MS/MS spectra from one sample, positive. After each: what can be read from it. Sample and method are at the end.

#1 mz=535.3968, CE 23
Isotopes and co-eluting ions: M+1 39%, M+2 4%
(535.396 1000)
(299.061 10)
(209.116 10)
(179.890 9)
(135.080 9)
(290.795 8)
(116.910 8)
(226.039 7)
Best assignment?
Best ion formula, uncertain: C30H56NaO6+. Another ion of the same compound would help confirm this. tR 14.0 min.

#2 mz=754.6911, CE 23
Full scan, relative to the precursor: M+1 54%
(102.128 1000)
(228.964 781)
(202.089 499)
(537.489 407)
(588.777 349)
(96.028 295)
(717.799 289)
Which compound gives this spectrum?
Ion formula C46H92NO6+; adduct and structure open. Some main peaks are unassigned, so the spectrum may be mixed. tR 14.0 min.

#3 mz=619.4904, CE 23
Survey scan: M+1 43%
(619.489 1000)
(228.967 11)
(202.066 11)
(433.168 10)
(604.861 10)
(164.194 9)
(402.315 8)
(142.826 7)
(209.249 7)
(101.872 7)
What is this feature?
Ion formula C36H68NaO6+; adduct and structure open. Another ion of the same compound would help confirm this. tR 14.0 min.

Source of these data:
Species: Homo sapiens
Acquired on: Thermo Orbitrap Exploris 240
Time: 72 hours post infection
Treatment: mock infection
Strain: HFF-hTERT fibroblasts
Material: cultured fibroblast cells
Sample: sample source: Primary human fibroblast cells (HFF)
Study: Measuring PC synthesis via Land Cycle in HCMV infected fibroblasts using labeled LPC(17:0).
